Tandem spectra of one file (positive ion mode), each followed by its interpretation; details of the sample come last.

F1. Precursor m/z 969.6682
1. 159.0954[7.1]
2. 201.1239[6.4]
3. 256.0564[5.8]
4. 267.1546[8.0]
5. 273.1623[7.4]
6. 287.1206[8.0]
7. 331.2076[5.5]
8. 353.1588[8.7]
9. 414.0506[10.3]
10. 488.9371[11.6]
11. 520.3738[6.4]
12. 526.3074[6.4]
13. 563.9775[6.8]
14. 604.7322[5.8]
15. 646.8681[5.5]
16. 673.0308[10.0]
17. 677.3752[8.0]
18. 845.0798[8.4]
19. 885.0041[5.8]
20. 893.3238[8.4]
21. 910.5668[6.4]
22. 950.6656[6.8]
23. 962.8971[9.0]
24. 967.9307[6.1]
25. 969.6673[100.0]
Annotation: The ion is C48H98NaO17+. This ion alone may not settle the call. RT = 393 s

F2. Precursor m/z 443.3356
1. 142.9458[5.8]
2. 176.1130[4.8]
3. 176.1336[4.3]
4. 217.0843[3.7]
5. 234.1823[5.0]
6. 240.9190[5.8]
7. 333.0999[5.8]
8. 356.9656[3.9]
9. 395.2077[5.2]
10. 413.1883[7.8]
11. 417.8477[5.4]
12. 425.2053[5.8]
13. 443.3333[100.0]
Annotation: Best ion formula, uncertain: C23H48NaO6+. This ion alone may not settle the call. RT = 396 s

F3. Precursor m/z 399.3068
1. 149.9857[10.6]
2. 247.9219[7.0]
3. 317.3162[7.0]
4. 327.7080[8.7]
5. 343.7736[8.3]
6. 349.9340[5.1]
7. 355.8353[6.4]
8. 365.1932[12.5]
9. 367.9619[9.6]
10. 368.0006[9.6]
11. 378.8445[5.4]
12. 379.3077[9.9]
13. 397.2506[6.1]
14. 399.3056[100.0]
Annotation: Best ion formula, uncertain: C21H44NaO5+. This ion alone may not settle the call. RT = 397 s

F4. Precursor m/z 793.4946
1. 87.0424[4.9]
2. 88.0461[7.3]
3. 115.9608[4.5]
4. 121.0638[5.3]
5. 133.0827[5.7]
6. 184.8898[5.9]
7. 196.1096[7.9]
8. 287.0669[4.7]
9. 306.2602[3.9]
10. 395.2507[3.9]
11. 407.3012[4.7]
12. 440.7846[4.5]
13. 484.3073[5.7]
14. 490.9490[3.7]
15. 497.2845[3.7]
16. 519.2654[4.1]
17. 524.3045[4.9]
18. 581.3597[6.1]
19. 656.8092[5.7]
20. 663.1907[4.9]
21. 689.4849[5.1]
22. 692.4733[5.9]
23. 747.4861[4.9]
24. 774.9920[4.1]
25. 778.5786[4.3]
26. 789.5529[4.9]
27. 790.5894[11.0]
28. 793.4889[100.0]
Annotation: Best ion formula, uncertain: C38H74NaO15+. This ion alone may not settle the call. RT = 400 s

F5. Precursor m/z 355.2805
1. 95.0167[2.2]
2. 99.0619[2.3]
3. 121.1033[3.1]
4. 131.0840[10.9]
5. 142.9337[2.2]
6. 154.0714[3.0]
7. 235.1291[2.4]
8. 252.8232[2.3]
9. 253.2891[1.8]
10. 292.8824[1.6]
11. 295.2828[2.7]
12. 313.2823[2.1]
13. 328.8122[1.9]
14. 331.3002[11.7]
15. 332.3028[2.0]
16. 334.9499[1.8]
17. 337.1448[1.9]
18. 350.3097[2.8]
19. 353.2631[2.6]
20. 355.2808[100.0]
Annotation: Best ion formula, uncertain: C19H40NaO4+. This ion alone may not settle the call. RT = 403 s

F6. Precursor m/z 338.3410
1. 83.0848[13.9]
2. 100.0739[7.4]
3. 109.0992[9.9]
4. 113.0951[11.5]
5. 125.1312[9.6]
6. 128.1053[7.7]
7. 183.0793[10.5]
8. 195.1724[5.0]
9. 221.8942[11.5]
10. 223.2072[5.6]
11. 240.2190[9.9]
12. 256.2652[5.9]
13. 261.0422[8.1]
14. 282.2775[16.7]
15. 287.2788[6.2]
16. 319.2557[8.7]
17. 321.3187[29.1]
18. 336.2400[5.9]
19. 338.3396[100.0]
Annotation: C22H44NO+; most likely C22H43NO as [M+H]+. No structure assigned. RT = 423 s

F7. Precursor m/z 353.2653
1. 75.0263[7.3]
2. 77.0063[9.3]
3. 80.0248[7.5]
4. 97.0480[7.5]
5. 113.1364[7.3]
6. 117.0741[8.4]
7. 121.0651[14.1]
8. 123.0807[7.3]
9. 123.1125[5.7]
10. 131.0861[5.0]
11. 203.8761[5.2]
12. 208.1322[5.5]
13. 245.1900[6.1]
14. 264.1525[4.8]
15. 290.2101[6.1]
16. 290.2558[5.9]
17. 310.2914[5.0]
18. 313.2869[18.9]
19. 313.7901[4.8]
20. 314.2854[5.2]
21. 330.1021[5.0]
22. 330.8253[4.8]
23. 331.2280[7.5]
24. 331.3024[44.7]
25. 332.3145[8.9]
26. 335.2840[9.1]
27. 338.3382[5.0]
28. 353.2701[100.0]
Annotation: By mass alone: 131.0861 C10H11+, 123.0807 C8H11O+, 121.0651 C8H9O+. RT = 429 s

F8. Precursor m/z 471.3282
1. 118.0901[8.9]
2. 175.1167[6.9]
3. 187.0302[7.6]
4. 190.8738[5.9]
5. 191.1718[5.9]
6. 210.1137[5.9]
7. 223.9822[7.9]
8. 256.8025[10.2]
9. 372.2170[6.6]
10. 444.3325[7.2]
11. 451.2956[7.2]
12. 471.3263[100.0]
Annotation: Best ion formula, uncertain: C24H48NaO7+. This ion alone may not settle the call. RT = 437 s

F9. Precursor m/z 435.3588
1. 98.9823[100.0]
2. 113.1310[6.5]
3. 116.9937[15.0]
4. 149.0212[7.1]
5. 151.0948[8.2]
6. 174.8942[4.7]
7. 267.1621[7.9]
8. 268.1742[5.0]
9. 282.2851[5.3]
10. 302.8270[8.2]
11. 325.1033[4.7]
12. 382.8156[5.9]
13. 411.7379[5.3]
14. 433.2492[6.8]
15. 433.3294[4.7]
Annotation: The ion is C24H52O4P+. This scan alone may not settle the call. Much of the strong signal is not assigned to this ion. RT = 440 s

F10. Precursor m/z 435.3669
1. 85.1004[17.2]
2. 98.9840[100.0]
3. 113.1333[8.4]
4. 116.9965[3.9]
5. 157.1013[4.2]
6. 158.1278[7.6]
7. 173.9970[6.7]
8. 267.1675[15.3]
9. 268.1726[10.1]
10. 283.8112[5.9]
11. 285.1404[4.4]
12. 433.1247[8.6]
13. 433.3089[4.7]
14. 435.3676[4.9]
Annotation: Best ion formula, uncertain: C24H51O6+. This scan alone may not settle the call. Much of the strong signal is not assigned to this ion. RT = 447 s

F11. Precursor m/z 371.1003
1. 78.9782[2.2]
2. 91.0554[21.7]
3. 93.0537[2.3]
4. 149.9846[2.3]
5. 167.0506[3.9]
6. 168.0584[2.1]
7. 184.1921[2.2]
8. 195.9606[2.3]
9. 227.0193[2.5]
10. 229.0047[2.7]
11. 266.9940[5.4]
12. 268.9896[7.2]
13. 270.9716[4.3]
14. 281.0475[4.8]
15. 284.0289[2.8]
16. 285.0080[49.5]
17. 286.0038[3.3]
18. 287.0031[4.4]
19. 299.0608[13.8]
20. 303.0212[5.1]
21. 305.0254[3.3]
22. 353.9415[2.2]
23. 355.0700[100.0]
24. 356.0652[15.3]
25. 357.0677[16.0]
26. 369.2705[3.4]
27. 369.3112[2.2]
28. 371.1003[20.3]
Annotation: Reads as siloxane background ion. Confidence 0.95. RT = 455 s

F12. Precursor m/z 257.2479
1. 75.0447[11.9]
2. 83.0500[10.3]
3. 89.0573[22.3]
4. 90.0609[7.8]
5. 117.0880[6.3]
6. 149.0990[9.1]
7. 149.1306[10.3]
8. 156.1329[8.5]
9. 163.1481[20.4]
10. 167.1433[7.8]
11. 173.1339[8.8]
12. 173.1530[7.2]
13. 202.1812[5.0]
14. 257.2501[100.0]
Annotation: By mass alone: 75.0447 C3H7O2+. RT = 455 s

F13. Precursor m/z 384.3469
1. 83.0475[3.8]
2. 83.0874[3.8]
3. 97.1006[3.6]
4. 109.1038[4.9]
5. 111.1185[5.0]
6. 114.0891[6.4]
7. 125.0944[3.6]
8. 137.1389[5.9]
9. 149.1310[3.8]
10. 151.8522[3.1]
11. 162.0806[3.1]
12. 184.1751[4.7]
13. 193.1970[5.4]
14. 207.1029[4.7]
15. 212.2015[2.9]
16. 237.2355[3.3]
17. 250.8069[3.9]
18. 261.2555[2.9]
19. 279.2635[3.3]
20. 321.3111[6.7]
21. 322.3161[5.6]
22. 338.3396[100.0] C22H44NO+ (CH2O2 lost)
23. 339.3460[19.6]
24. 339.7777[3.2]
25. 340.3451[4.9]
26. 341.1861[3.3]
27. 382.2872[2.9]
28. 382.4149[3.2]
Annotation: C23H46NO3+; most likely C23H45NO3 as [M+H]+. No structure assigned. Confidence 0.82. RT = 459 s

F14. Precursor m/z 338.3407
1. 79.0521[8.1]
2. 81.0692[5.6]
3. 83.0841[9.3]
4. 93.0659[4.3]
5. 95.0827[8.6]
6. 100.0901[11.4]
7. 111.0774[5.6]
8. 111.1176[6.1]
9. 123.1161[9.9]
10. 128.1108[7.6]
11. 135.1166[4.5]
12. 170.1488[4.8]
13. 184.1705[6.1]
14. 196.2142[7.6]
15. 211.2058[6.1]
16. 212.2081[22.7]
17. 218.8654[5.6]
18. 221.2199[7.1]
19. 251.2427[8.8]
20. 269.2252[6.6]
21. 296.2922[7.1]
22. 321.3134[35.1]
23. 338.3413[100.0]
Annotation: The ion is C22H44NO+. RT = 460 s

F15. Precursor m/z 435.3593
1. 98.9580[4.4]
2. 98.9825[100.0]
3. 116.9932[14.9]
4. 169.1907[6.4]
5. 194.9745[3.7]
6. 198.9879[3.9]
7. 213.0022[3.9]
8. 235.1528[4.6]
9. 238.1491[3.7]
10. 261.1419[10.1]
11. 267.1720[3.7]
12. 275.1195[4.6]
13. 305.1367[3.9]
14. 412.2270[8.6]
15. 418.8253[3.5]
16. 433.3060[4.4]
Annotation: The ion is C24H52O4P+. This scan alone may not settle the call. Much of the strong signal is not assigned to this ion. RT = 470 s

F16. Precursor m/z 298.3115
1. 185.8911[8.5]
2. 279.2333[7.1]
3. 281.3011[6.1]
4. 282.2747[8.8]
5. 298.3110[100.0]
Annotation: Best ion formula, uncertain: C19H40NO+. RT = 475 s

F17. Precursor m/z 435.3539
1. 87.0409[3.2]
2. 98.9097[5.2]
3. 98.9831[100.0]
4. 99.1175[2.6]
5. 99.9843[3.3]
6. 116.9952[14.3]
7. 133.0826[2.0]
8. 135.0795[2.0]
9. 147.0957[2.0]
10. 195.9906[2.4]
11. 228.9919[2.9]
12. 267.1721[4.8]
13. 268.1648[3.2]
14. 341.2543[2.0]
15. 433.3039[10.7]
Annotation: Best ion formula, uncertain: C24H48N2NaO3+. This scan alone may not settle the call. Confidence 0.68. RT = 478 s.
Ranked candidates for C24H48N2O3 [M+Na]+: 2-amino-6-(octadecanoylamino)hexanoic acid, CCCCCCCCCCCCCCCCCC(=O)NCCCCC(N)C(=O)O: 0.34; something else: 0.66

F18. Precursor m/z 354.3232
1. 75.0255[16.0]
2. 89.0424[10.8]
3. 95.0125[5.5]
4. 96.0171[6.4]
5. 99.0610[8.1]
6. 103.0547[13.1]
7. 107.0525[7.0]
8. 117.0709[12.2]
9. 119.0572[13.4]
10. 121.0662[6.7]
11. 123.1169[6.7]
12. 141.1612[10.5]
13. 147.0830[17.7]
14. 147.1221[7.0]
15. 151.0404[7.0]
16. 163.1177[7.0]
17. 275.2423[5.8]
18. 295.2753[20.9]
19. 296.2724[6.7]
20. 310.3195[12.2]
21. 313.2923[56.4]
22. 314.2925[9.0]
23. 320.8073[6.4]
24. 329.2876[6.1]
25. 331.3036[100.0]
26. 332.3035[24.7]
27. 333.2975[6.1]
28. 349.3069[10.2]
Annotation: By mass alone: 123.1169 C9H15+, 103.0547 C8H7+, 95.0125 C5H3O2+. RT = 479 s

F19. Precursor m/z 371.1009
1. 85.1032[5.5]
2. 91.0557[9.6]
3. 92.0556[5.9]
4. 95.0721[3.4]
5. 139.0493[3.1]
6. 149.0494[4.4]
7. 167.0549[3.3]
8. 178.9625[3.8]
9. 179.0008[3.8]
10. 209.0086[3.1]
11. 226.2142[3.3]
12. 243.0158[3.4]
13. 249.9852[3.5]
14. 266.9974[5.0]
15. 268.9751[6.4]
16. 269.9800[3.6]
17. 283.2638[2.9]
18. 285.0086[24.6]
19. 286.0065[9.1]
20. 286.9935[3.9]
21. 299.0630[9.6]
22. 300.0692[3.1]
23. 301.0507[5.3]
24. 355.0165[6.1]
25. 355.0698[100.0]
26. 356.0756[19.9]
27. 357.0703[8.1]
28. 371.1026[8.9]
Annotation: Reads as siloxane background ion. Confidence 0.95. RT = 487 s

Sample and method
MS platform: maXis
Study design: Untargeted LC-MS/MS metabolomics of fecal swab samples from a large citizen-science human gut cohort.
Run type: blank
Study: AmericanGut3K dataset
